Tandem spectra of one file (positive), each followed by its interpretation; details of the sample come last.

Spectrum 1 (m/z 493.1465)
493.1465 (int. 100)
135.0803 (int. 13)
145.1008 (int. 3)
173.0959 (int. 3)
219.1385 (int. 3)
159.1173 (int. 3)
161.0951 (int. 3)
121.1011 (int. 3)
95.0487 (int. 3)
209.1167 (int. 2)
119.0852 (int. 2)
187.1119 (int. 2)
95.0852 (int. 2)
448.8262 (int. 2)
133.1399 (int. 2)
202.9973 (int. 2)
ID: C25H26NaO9+; most likely C25H26O9 as [M+Na]+. No structure assigned. This ion alone may not settle the call. Retention time: 18.2 min.

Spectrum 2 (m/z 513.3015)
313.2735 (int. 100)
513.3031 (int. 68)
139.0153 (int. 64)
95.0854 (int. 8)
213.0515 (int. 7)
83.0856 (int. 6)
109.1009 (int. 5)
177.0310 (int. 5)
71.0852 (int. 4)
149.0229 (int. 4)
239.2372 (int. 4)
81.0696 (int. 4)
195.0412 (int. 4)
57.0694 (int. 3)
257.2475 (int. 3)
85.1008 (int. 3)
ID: Low-mass fragments fit 95.0854 C7H11+, 83.0856 C6H11+. No confident formula. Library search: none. Retention time: 18.3 min.

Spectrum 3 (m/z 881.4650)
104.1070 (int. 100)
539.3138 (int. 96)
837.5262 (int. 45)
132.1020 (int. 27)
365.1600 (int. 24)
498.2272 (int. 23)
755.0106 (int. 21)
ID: Ion formula probably C47H70NaO14+. This scan alone may not settle the call. Retention time: 18.7 min.

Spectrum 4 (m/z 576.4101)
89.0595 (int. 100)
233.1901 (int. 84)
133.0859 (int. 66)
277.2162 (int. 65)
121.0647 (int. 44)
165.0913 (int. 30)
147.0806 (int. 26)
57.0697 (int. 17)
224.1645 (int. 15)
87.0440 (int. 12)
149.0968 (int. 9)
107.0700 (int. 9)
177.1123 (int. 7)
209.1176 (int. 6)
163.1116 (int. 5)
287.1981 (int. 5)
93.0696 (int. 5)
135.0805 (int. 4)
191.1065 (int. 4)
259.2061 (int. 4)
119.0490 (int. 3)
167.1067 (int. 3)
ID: Tentatively Anapoe-X-114, CC(C)(C)CC(C)(C)c1ccc(OCCOCCOCCOCCOCCOCCOCCOCCO)cc1 (C30H54O9, [M+NH4]+). Retention time: 18.8 min.
Candidates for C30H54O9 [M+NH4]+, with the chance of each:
Anapoe-X-114, CC(C)(C)CC(C)(C)c1ccc(OCCOCCOCCOCCOCCOCCOCCOCCO)cc1: 51%
CCCCCCCCc1ccc(OCCOCCOCCOCCOCCOCCOCCOCCO)cc1: 11%
other: 38%

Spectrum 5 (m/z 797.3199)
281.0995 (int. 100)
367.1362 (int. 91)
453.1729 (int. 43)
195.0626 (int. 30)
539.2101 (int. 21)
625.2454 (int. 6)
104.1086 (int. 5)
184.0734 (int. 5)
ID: C36H54NaO18+; most likely C36H54O18 as [M+Na]+. No structure assigned. Retention time: 19.1 min.
Candidates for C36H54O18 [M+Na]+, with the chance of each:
CC1CC(=O)OC(C)CC(=O)OC(C)CC(=O)OC(C)CC(=O)OC(C)CC(=O)OC(C)CC(=O)OC(C)CC(=O)OC(C)CC(=O)OC(C)CC(=O)O1 (in silico): 18%
other: 82%

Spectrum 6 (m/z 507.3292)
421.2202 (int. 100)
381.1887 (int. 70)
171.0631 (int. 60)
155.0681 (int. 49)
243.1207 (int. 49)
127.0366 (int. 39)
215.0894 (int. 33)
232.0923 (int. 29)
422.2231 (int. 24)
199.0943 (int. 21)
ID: C27H48NaO7+; most likely C27H48O7 as [M+Na]+. No structure assigned. Retention time: 19.5 min.
Candidates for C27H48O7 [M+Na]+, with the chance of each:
CCCCCCC(C)(C)c1ccc(OCCOCCOCCOCCOCCOCCO)cc1: 19%
CCC(C)(CC(C)(C)C)c1ccc(OCCOCCOCCOCCOCCOCCO)cc1 (in silico): 4%
CCCCCC(C)(CC)c1ccc(OCCOCCOCCOCCOCCOCCO)cc1: 3%
CCC(C)(C)CC(C)(C)c1ccc(OCCOCCOCCOCCOCCOCCO)cc1 (in silico): 3%
other: 71%

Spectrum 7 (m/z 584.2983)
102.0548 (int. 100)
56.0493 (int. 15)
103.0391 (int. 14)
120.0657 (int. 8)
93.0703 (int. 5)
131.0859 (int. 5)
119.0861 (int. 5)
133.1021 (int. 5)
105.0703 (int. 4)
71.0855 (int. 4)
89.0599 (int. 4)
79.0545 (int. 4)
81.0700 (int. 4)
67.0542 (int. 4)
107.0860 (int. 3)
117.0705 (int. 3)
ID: Low-mass fragments fit 103.0391 C4H7O3+, 102.0548 C4H8NO2+, 56.0493 C3H6N+. Formula candidates: C29H47NO9P+ (score 0.76, explains 90%). Top candidate: [M+H]+ of C29H46NO9P. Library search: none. Retention time: 19.6 min.

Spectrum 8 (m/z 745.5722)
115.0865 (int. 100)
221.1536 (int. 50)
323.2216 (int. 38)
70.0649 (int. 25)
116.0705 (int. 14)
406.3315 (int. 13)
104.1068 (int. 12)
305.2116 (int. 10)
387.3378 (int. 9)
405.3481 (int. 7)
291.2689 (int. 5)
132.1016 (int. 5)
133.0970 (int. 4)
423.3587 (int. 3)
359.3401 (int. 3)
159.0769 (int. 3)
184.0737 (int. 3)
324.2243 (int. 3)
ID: Low-mass fragments fit 116.0705 C5H10NO2+, 115.0865 C5H11N2O+, 70.0649 C4H8N+. Formula candidates: C44H77N2O7+ (score 0.44, explains 92%). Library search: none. Retention time: 19.8 min.

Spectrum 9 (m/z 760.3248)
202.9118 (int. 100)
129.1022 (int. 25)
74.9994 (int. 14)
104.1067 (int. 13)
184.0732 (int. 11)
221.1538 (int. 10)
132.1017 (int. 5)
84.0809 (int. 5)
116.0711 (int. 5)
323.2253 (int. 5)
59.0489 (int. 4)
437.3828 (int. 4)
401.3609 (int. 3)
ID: Low-mass fragments fit 132.1017 C6H14NO2+, 129.1022 C6H13N2O+, 104.1067 C5H14NO+. No confident formula. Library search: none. Retention time: 19.9 min.

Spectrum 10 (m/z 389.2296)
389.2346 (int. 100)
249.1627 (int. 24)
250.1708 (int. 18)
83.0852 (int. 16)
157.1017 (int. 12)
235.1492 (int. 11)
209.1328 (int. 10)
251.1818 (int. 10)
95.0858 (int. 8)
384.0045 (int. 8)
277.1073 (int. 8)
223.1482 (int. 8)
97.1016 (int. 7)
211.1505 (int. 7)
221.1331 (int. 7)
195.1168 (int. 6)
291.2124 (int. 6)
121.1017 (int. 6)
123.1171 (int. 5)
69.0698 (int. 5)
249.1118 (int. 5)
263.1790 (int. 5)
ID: Ion formula probably C21H34NaO5+. This scan alone may not settle the call. Retention time: 20.0 min.

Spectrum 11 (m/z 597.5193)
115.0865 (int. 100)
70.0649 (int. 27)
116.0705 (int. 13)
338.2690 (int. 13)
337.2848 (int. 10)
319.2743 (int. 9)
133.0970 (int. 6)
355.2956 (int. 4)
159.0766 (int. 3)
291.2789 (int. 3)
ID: C35H69N2O5+; most likely C35H68N2O5 as [M+H]+. No structure assigned. Retention time: 20.0 min.
Candidates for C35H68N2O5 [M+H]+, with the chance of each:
CCCCCCCCCCCCC(CC(=O)NC(CCCN)C(=O)O)OC(=O)CCCCCCCCCCCC(C)C (in silico): 10%
CC(C)CCCCCCCCCCCC(=O)OC(CCCCCCCCCC(C)C)CC(=O)NC(CCCN)C(=O)O (in silico): 5%
CCCCCCCCCCCCCCC(=O)OC(CCCCCCC)CCCCCCC(=O)NC(CCCN)C(=O)O: 3%
5-amino-2-(9-undecanoyloxynonadecanoylamino)pentanoic acid, CCCCCCCCCCC(=O)OC(CCCCCCCCCC)CCCCCCCC(=O)NC(CCCN)C(=O)O: 3%
other: 79%

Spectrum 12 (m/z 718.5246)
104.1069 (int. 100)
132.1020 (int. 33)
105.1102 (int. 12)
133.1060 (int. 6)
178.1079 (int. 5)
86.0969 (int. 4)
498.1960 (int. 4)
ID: Ion formula probably C42H72NO8+. Retention time: 20.1 min.

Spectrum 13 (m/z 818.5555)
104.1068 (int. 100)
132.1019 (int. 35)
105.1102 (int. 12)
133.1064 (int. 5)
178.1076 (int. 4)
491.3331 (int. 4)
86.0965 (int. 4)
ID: Low-mass fragments fit 132.1019 C6H14NO2+, 104.1068 C5H14NO+. No confident formula. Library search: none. Retention time: 20.2 min.

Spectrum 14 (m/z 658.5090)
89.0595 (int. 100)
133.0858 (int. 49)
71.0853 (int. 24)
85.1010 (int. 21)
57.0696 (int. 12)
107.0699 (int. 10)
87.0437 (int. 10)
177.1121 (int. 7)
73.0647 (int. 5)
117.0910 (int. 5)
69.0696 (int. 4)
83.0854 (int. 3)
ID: [M+NH4]+ of C33H68O11; a weak lead is C13-Alcohol-10-ethoxylate, CCCCCCCCCCCCCOCCOCCOCCOCCOCCOCCOCCOCCOCCOCCO or something close to it. Retention time: 20.2 min.
Candidates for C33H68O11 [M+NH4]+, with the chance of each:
C13-Alcohol-10-ethoxylate, CCCCCCCCCCCCCOCCOCCOCCOCCOCCOCCOCCOCCOCCOCCO: 38%
CC(C)CCCCCCCCCCOCCOCCOCCOCCOCCOCCOCCOCCOCCOCCO: 4%
other: 58%

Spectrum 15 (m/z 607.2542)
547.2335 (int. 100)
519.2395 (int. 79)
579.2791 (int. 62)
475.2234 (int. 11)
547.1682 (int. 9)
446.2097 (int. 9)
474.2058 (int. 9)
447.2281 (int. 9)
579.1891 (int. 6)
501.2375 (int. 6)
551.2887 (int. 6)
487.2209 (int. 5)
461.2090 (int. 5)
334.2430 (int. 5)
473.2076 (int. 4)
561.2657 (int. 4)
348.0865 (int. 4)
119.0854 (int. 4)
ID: Neutral losses: C2H4O2 to 547.2335. Ion formula probably C35H35N4O6+. This scan alone may not settle the call. Retention time: 20.4 min.

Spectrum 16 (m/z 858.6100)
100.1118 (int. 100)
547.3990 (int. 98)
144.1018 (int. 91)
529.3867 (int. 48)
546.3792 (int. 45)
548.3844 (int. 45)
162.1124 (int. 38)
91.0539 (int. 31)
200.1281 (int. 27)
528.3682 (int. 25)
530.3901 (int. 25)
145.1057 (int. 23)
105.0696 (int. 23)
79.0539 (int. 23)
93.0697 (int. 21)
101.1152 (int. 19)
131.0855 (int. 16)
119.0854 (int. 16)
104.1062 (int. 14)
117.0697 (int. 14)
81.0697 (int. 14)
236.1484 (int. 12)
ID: Low-mass fragments fit 162.1124 C7H16NO3+, 144.1018 C7H14NO2+, 100.1118 C6H14N+. No confident formula. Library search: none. Retention time: 20.6 min.

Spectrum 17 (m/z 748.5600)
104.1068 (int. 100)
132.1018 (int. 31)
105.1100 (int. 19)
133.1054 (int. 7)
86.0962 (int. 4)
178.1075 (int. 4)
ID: Low-mass fragments fit 132.1018 C6H14NO2+, 104.1068 C5H14NO+. No confident formula. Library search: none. Retention time: 20.6 min.

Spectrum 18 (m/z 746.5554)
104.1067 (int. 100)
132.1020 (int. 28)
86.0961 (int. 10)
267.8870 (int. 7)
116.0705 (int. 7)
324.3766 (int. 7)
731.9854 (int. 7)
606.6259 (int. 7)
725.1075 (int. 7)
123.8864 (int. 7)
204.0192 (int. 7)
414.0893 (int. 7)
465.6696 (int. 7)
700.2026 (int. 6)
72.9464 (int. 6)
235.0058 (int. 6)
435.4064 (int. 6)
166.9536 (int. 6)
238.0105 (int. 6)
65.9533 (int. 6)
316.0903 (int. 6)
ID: C44H76NO8+; most likely C44H75NO8 as [M+H]+. No structure assigned. This scan alone may not settle the call. Retention time: 20.6 min.

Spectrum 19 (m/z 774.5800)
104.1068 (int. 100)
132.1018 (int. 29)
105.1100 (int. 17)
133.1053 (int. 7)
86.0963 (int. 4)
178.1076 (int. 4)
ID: Ion formula probably C46H78NO8+. What was isolated is the M+2 isotope of that ion. Retention time: 20.6 min.

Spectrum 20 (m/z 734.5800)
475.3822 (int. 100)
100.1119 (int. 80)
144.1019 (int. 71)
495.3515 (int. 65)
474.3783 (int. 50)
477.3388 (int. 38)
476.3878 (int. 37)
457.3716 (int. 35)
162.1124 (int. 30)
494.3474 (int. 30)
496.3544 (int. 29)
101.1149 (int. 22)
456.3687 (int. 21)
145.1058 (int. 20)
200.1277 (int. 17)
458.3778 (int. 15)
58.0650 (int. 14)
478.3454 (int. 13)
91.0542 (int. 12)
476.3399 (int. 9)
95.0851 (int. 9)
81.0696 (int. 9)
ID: Low-mass fragments fit 162.1124 C7H16NO3+, 144.1019 C7H14NO2+, 100.1119 C6H14N+. No confident formula. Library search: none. Retention time: 20.7 min.

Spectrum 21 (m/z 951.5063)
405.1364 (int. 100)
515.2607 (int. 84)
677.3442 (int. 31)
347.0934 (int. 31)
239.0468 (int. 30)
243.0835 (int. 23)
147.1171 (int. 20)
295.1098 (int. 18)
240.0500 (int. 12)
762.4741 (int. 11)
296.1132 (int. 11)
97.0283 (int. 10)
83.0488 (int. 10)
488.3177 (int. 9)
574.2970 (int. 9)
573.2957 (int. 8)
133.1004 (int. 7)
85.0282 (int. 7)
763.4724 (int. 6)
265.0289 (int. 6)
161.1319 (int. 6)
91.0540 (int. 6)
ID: Low-mass fragments fit 147.1171 C11H15+, 97.0283 C5H5O2+, 83.0488 C5H7O+. No confident formula. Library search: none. Retention time: 20.9 min.

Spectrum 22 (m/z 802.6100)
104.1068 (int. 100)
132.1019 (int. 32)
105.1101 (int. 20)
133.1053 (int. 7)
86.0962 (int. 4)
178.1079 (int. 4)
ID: Ion formula probably C48H82NO8+. Retention time: 21.0 min.

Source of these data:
Source given for the study: environmental samples
Instrument: Q Exactive
Preparation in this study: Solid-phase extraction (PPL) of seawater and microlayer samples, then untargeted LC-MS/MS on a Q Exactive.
Sample metadata: material: total organic matter; extract: solid-phase extraction (PPL); setting: seaspray mesocosm
Project: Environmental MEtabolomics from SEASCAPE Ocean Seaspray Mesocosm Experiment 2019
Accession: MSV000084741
